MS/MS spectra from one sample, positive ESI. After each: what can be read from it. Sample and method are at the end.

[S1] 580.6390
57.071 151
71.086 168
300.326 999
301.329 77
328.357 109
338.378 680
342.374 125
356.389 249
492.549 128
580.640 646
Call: Tentative composition C39H82NO+. Retention 19.9 min.

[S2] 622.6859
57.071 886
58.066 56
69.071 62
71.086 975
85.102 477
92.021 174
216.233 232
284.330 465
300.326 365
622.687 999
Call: Tentative composition C42H88NO+. Retention 19.9 min.
Fragment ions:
- m/z 57.071 C4H9+
- m/z 58.066 C3H8N+
- m/z 69.071 C5H9+
- m/z 71.086 C5H11+
- m/z 85.102 C6H13+
- m/z 216.233 C13H30NO+
- m/z 300.326 C19H42NO+
- m/z 622.687 C42H88NO+ (precursor)

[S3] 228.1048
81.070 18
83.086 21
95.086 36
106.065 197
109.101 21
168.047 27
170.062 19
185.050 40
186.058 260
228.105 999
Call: Tentative composition C11H18NO2S+. This spectrum alone may not be enough to confirm it. Retention 19.9 min.
Fragment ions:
- m/z 81.070 C6H9+
- m/z 83.086 C6H11+
- m/z 95.086 C7H11+
- m/z 106.065 C7H8N+
- m/z 109.101 C8H13+
- m/z 168.047 C8H10NOS+
- m/z 186.058 C8H12NO2S+
- m/z 228.105 C11H18NO2S+ (precursor)

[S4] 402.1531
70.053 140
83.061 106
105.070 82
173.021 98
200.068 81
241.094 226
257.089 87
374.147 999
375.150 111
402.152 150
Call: By mass alone: 105.070 C8H9+, 83.061 C4H7N2+. Retention 19.9 min.

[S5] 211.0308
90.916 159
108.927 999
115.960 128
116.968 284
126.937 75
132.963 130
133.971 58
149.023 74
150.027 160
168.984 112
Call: Likely inorganic or metal-containing ion. Retention 19.9 min.

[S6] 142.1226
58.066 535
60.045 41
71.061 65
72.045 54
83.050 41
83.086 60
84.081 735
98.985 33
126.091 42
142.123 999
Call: Ion C8H16NO+, likely [M+H]+ of C8H15NO; structure open. Retention 20.0 min.
Fragment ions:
- m/z 58.066 C3H8N+
- m/z 60.045 C2H6NO+
- m/z 72.045 C3H6NO+
- m/z 83.050 C5H7O+
- m/z 83.086 C6H11+
- m/z 84.081 C5H10N+
- m/z 126.091 C7H12NO+
- m/z 142.123 C8H16NO+ (precursor)

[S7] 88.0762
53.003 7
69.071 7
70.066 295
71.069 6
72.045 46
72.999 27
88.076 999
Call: Ion formula C4H10NO+; adduct and structure open. Retention 20.0 min.
Ranked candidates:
- Diethanolamine, OCCNCCO as [M+H-H2O]+ (0.28)
- 1,2-dimethylaziridin-2-ol, CN1CC1(C)O as [M+H]+ (0.05)
- 2-(1-Aziridinyl)ethanol, OCCN1CC1 as [M+H]+ (0.04)
- none of these (0.63)
Fragment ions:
- m/z 70.066 C4H8N+
- m/z 72.045 C3H6NO+
- m/z 88.076 C4H10NO+ (precursor)

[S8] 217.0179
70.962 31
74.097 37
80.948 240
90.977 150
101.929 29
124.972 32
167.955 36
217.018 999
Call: Likely inorganic or metal-containing ion. Retention 20.0 min.

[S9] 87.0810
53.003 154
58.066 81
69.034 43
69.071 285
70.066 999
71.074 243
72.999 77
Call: Mass differences fit H2O to 69.071. By mass alone: 69.071 C5H9+. Retention 20.0 min.

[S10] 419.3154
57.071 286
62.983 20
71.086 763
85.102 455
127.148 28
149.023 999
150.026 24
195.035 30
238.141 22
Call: Ion C26H43O4+, likely [M+H]+ of C26H42O4; structure open. Retention 20.0 min.
Ranked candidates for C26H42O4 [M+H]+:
- Diisononyl phthalate, CC(C)CCCCCCOC(=O)c1ccccc1C(=O)OCCCCCCC(C)C (0.30)
- Bis(3,5,5-trimethylhexyl) phthalate, CC(CCOC(=O)c1ccccc1C(=O)OCCC(C)CC(C)(C)C)CC(C)(C)C (0.05)
- bis(2,4-dimethylheptyl) benzene-1,2-dicarboxylate, CCCC(C)CC(C)COC(=O)c1ccccc1C(=O)OCC(C)CC(C)CCC (0.03)
- none of these (0.62)
Fragment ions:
- m/z 57.071 C4H9+
- m/z 71.086 C5H11+
- m/z 85.102 C6H13+
- m/z 149.023 C8H5O3+

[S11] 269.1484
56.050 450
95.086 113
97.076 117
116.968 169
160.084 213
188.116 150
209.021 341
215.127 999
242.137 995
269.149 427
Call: Mass differences fit HCN to 242.137. By mass alone: 97.076 C5H9N2+, 95.086 C7H11+. Retention 20.0 min.

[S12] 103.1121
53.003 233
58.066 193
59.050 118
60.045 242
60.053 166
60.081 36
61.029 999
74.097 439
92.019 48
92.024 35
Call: By mass alone: 74.097 C4H12N+, 59.050 C3H7O+. Retention 20.0 min.

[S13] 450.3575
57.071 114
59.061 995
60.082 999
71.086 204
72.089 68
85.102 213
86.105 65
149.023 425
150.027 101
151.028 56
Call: Tentative composition C27H48NO4+. Another ion of the same compound would help confirm this. Retention 20.0 min.
Fragment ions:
- m/z 57.071 C4H9+
- m/z 71.086 C5H11+
- m/z 85.102 C6H13+
- m/z 149.023 C8H5O3+

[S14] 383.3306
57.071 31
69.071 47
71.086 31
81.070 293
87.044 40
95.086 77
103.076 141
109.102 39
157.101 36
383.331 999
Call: Ion C27H43O+, likely [M+H]+ of C27H42O; structure open. Retention 20.0 min.
Ranked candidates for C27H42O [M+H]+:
- 3,5-cholestadien-7-one, CC(C)CCCC(C)C1CCC2C3C(=O)C=C4C=CCCC4(C)C3CCC12C (0.38)
- CC(C)CCCC(C)C1CCC2C3=CC=C4CC(=O)CCC4(C)C3CCC21C (0.13)
- CC(C)CCCC(C)C1CCC2C3C(C=O)=C4C=CCCC4(C)C3CCC12C (0.06)
- CC(C)CCCC(C)C1CCC2C3CC(=O)C4=CC=CCC4(C)C3CCC12C (0.03)
- none of these (0.40)
Fragment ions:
- m/z 57.071 C4H9+
- m/z 69.071 C5H9+
- m/z 71.086 C5H11+
- m/z 81.070 C6H9+
- m/z 95.086 C7H11+
- m/z 109.102 C8H13+
- m/z 157.101 C12H13+
- m/z 383.331 C27H43O+ (precursor)

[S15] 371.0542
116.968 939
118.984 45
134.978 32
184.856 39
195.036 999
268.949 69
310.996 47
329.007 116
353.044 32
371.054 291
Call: Likely metal adduct ion. Retention 20.0 min.

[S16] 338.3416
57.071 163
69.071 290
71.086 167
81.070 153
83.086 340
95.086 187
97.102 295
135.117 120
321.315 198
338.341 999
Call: Ion C22H44NO+, likely [M+H]+ of C22H43NO; structure open. Retention 20.0 min.
Fragment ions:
- m/z 57.071 C4H9+
- m/z 69.071 C5H9+
- m/z 71.086 C5H11+
- m/z 81.070 C6H9+
- m/z 83.086 C6H11+
- m/z 95.086 C7H11+
- m/z 97.102 C7H13+
- m/z 135.117 C10H15+
- m/z 321.315 C22H41O+
- m/z 338.341 C22H44NO+ (precursor)

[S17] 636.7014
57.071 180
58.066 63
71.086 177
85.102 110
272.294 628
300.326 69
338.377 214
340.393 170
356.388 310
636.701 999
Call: Tentative composition C43H90NO+. Retention 20.1 min.

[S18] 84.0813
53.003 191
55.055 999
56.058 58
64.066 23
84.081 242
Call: Tentative composition C5H10N+. Retention 20.1 min.
Fragment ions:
- m/z 55.055 C4H7+
- m/z 84.081 C5H10N+ (precursor)

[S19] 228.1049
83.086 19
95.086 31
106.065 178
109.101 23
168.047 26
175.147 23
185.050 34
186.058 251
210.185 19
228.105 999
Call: Tentative composition C11H18NO2S+. This spectrum alone may not be enough to confirm it. Retention 20.1 min.
Fragment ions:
- m/z 83.086 C6H11+
- m/z 95.086 C7H11+
- m/z 106.065 C7H8N+
- m/z 109.101 C8H13+
- m/z 185.050 C8H11NO2S+•
- m/z 186.058 C8H12NO2S+
- m/z 228.105 C11H18NO2S+ (precursor)

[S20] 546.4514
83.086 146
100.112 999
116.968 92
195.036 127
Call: Ranked ion formulas (unconfirmed): C34H60NO4+ (52% of fragment height). If C34H60NO4+: fragment formulas: 100.112 C6H14N+, 83.086 C6H11+. Retention 20.1 min.

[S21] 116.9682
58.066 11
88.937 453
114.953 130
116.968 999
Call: Likely inorganic or metal-containing ion. Retention 20.1 min.

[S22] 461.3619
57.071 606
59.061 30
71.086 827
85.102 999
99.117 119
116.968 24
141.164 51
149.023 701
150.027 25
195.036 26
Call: Tentatively CC(C)CCCCCCCCOC(=O)c1ccccc1C(=O)OCCCCCCCC(C)C or a related isomer (C29H48O4, [M+H]+). Likely class: Benzene and substituted derivatives. Retention 20.1 min.
Ranked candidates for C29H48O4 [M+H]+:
- CC(C)CCCCCCCCOC(=O)c1ccccc1C(=O)OCCCCCCCC(C)C (0.16)
- 1-O-decyl 2-O-undecyl benzene-1,2-dicarboxylate, CCCCCCCCCCCOC(=O)c1ccccc1C(=O)OCCCCCCCCCC (0.08)
- CC(C)CCCCCCCCCCOC(=O)c1ccccc1C(=O)OCCCCCC(C)C (0.05)
- 1-O-decyl 2-O-(9-methyldecyl) benzene-1,2-dicarboxylate, CCCCCCCCCCOC(=O)c1ccccc1C(=O)OCCCCCCCCC(C)C (0.04)
- 2-O-(8-methylnonyl) 1-O-undecyl benzene-1,2-dicarboxylate, CCCCCCCCCCCOC(=O)c1ccccc1C(=O)OCCCCCCCC(C)C (0.03)
- none of these (0.64)
Fragment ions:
- m/z 57.071 C4H9+
- m/z 71.086 C5H11+
- m/z 85.102 C6H13+
- m/z 99.117 C7H15+
- m/z 141.164 C10H21+
- m/z 149.023 C8H5O3+

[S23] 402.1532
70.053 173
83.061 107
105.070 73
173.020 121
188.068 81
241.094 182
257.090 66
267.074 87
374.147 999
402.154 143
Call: By mass alone: 105.070 C8H9+, 83.061 C4H7N2+. Retention 20.1 min.

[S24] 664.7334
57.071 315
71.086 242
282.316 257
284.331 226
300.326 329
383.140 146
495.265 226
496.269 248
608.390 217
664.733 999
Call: By mass alone: 71.086 C5H11+. Retention 20.1 min.

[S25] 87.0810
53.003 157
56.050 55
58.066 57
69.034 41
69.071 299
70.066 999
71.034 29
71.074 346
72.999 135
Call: Mass differences fit H2O to 69.071. By mass alone: 69.071 C5H9+. Retention 20.2 min.

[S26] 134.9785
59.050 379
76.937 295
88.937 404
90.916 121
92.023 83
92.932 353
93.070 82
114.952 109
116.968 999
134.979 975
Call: Likely inorganic or metal-containing ion. Retention 20.2 min.

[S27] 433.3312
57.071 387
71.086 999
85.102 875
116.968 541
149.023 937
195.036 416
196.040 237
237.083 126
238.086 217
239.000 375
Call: Tentatively 1-O-decyl 2-O-(7-methyloctyl) benzene-1,2-dicarboxylate, CCCCCCCCCCOC(=O)c1ccccc1C(=O)OCCCCCCC(C)C or a related isomer (C27H44O4, [M+H]+). Retention 20.2 min.
Ranked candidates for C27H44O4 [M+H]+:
- 2-O-decyl 1-O-nonyl benzene-1,2-dicarboxylate, CCCCCCCCCCOC(=O)c1ccccc1C(=O)OCCCCCCCCC (0.11)
- CC(C)CCCCCCCOC(=O)c1ccccc1C(=O)OCCCCCCC(C)C (0.05)
- 1-O-decyl 2-O-(7-methyloctyl) benzene-1,2-dicarboxylate, CCCCCCCCCCOC(=O)c1ccccc1C(=O)OCCCCCCC(C)C (0.04)
- none of these (0.80)
Fragment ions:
- m/z 57.071 C4H9+
- m/z 71.086 C5H11+
- m/z 85.102 C6H13+
- m/z 149.023 C8H5O3+

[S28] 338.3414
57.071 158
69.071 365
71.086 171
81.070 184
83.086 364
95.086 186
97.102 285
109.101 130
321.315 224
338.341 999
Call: Ion C22H44NO+, likely [M+H]+ of C22H43NO; structure open. Likely class: Fatty Acyls. Retention 20.2 min.
Fragment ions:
- m/z 57.071 C4H9+
- m/z 69.071 C5H9+
- m/z 71.086 C5H11+
- m/z 81.070 C6H9+
- m/z 83.086 C6H11+
- m/z 95.086 C7H11+
- m/z 97.102 C7H13+
- m/z 109.101 C8H13+
- m/z 338.341 C22H44NO+ (precursor)

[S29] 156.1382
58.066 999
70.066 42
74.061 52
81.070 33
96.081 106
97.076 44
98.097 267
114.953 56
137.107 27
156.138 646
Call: Tentatively Triacetonamine, CC1(C)CC(=O)CC(C)(C)N1 (C9H17NO, [M+H]+). Retention 20.2 min.
Ranked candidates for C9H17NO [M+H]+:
- Triacetonamine, CC1(C)CC(=O)CC(C)(C)N1 (0.65)
- none of these (0.35)
Fragment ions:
- m/z 58.066 C3H8N+
- m/z 70.066 C4H8N+
- m/z 74.061 C3H8NO+
- m/z 96.081 C6H10N+
- m/z 98.097 C6H12N+
- m/z 156.138 C9H18NO+ (precursor)

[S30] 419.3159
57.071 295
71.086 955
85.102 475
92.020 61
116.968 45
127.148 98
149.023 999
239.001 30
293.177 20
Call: Ion C26H43O4+, likely [M+H]+ of C26H42O4; structure open. Likely class: Benzene and substituted derivatives. Retention 20.2 min.
Ranked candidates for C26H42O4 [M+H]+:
- Diisononyl phthalate, CC(C)CCCCCCOC(=O)c1ccccc1C(=O)OCCCCCCC(C)C (0.30)
- Bis(3,5,5-trimethylhexyl) phthalate, CC(CCOC(=O)c1ccccc1C(=O)OCCC(C)CC(C)(C)C)CC(C)(C)C (0.05)
- bis(2,4-dimethylheptyl) benzene-1,2-dicarboxylate, CCCC(C)CC(C)COC(=O)c1ccccc1C(=O)OCC(C)CC(C)CCC (0.03)
- none of these (0.62)
Fragment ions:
- m/z 57.071 C4H9+
- m/z 71.086 C5H11+
- m/z 85.102 C6H13+
- m/z 127.148 C9H19+
- m/z 149.023 C8H5O3+

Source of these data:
Organism or sample type: Homo sapiens
MS platform: Q-Exactive MS
Study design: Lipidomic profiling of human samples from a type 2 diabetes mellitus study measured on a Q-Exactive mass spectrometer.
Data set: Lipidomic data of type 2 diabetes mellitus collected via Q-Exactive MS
Tags: metabolomics
